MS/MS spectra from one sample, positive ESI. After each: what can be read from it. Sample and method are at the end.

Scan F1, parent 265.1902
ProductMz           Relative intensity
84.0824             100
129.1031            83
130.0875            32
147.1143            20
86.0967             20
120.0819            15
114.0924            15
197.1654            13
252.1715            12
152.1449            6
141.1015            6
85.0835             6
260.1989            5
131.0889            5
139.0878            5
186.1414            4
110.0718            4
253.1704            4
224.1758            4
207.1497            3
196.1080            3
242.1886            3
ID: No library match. Formula: undetermined. Fragments with one fitting formula: 152.1449 C10H18N+, 130.0875 C6H12NO2+, 120.0819 C8H10N+, 114.0924 C6H12NO+, 86.0967 C5H12N+. Observed at 3.1 min.

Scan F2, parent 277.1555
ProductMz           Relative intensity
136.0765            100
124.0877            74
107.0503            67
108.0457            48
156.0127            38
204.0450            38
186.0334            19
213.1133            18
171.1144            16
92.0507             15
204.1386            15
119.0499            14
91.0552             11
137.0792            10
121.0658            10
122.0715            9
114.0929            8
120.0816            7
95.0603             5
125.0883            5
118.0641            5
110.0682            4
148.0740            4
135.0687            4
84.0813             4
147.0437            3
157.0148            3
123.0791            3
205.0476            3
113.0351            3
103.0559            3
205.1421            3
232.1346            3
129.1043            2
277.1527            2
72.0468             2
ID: [M+H]+ of C15H20N2O3; probably Cyclo(Tyr-Leu), CC(C)CC1NC(=O)C(Cc2ccc(O)cc2)NC1=O or a near isomer. Likely class: Carboxylic acids and derivatives. Estimated probability 0.72. Observed at 3.1 min.
Ranked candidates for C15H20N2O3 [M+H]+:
  Cyclo(Tyr-Leu), CC(C)CC1NC(=O)C(Cc2ccc(O)cc2)NC1=O, p=0.72
  CCC(C)C1NC(=O)C(Cc2ccc(O)cc2)NC1=O, p=0.07
  something else, p=0.21
Peaks:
  91.0552 C7H7+
  92.0507 C6H6N+
  95.0603 C5H7N2+
  107.0503 C7H7O+
  108.0457 C6H6NO+
  114.0929 C6H12NO+
  119.0499 C8H7O+
  120.0816 C8H10N+
  121.0658 C8H9O+
  136.0765 C8H10NO+
  171.1144 C8H15N2O2+

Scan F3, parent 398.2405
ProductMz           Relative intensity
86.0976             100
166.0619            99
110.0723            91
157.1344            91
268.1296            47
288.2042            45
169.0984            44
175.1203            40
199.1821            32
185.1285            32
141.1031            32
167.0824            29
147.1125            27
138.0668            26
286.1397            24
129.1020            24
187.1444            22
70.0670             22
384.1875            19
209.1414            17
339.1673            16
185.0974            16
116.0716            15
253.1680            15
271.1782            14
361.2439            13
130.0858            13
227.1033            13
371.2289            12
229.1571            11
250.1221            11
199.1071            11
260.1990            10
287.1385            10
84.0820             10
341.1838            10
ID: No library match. Formula: undetermined. Mass differences fit C3H9N to 339.1673. Fragments with one fitting formula: 169.0984 C8H13N2O2+, 138.0668 C6H8N3O+, 116.0716 C5H10NO2+, 86.0976 C5H12N+, 84.0820 C5H10N+. Observed at 3.2 min.

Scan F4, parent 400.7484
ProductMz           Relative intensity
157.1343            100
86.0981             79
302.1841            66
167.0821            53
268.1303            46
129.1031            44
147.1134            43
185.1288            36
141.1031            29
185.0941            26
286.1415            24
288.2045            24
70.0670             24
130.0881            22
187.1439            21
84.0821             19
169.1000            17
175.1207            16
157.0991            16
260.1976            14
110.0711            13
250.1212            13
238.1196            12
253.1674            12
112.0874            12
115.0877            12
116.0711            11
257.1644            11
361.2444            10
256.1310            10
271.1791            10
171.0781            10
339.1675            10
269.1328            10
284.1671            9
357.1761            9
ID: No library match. Formula: undetermined. Fragments with one fitting formula: 147.1134 C6H15N2O2+, 116.0711 C5H10NO2+, 115.0877 C5H11N2O+, 112.0874 C5H10N3+, 84.0821 C5H10N+. Observed at 3.2 min.

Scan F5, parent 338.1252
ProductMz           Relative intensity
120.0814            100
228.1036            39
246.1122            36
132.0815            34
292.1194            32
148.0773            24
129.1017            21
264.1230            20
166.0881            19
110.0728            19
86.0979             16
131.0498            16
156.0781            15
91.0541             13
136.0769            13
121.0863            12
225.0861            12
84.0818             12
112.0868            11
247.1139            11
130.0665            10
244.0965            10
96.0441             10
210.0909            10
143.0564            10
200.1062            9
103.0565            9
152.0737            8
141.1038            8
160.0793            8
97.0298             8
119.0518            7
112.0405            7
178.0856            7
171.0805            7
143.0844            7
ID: Best ion formula, uncertain: C16H20NO7+. Estimated probability 0.79. Observed at 3.2 min.
Ranked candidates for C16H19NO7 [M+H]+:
  O=C(O)C(Cc1ccccc1)NCC(=O)C1CC(O)C(O)C(=O)O1, p=0.16
  something else, p=0.84
Peaks:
  84.0818 C5H10N+
  86.0979 C5H12N+
  91.0541 C7H7+
  96.0441 C5H6NO+
  97.0298 C5H5O2+
  112.0405 C5H6NO2+
  120.0814 C8H10N+
  130.0665 C9H8N+
  131.0498 C9H7O+
  132.0815 C9H10N+
  136.0769 C8H10NO+
  148.0773 C9H10NO+
  166.0881 C9H12NO2+
  228.1036 C14H14NO2+
  244.0965 C11H16O6+•
  292.1194 C15H18NO5+ (CH2O2 lost)

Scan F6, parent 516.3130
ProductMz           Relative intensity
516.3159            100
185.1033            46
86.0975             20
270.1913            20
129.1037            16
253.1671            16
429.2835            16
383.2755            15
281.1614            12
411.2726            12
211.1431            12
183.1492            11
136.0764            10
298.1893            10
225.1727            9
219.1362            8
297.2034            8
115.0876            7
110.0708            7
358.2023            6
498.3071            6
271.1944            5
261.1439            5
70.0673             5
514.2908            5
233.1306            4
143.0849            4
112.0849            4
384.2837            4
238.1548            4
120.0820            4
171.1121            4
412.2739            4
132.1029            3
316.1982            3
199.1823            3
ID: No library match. Formula: undetermined. Fragments with one fitting formula: 132.1029 C6H14NO2+, 129.1037 C6H13N2O+, 120.0820 C8H10N+, 115.0876 C5H11N2O+, 86.0975 C5H12N+. Observed at 3.2 min.

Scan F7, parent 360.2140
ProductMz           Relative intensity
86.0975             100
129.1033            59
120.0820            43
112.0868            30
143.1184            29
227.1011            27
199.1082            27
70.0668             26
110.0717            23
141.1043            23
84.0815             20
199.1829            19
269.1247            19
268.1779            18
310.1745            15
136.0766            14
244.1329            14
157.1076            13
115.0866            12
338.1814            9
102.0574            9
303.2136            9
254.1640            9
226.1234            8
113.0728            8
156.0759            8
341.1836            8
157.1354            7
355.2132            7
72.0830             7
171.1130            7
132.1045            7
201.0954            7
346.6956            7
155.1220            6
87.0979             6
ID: Best ion formula, uncertain: C16H30N3O6+. The call may need more than this one scan. Estimated probability 0.63. Observed at 3.2 min.
Peaks:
  84.0815 C5H10N+
  86.0975 C5H12N+
  110.0717 C5H8N3+
  112.0868 C5H10N3+
  115.0866 C5H11N2O+
  120.0820 C8H10N+
  129.1033 C6H13N2O+
  136.0766 C8H10NO+
  141.1043 C7H13N2O+
  143.1184 C7H15N2O+
  157.1354 C8H17N2O+
  199.1082 C9H15N2O3+
  199.1829 C11H23N2O+
  226.1234 C15H16NO+
  268.1779 C11H26NO6+ (C5H4N2 lost)

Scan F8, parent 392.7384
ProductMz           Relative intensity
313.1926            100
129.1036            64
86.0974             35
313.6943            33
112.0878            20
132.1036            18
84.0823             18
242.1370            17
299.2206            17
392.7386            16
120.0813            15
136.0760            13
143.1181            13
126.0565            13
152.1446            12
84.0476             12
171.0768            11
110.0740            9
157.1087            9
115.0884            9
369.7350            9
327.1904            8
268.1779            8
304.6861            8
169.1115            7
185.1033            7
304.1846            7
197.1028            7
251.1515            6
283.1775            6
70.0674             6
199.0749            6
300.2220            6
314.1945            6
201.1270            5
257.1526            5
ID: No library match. Formula: undetermined. Fragments with one fitting formula: 157.1087 C6H13N4O+, 152.1446 C10H18N+, 132.1036 C6H14NO2+, 129.1036 C6H13N2O+, 126.0565 C6H8NO2+, 120.0813 C8H10N+, 112.0878 C5H10N3+, 86.0974 C5H12N+. Observed at 3.2 min.

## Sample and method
Source given for the study: food metagenome
Mass spectrometer: maXis
Study design: Food and beverage samples from Italy, including plants, insects, dairy and processed foods, were profiled by untargeted LC-MS/MS after ethanol-water extraction. The design is a survey of many food types, with no treatment groups.
Extract: ethanol-water (19:1)
Method: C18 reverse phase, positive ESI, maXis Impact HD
Material: black ant
Dataset: GFOP - Food - Italy - Italy plate2
Repository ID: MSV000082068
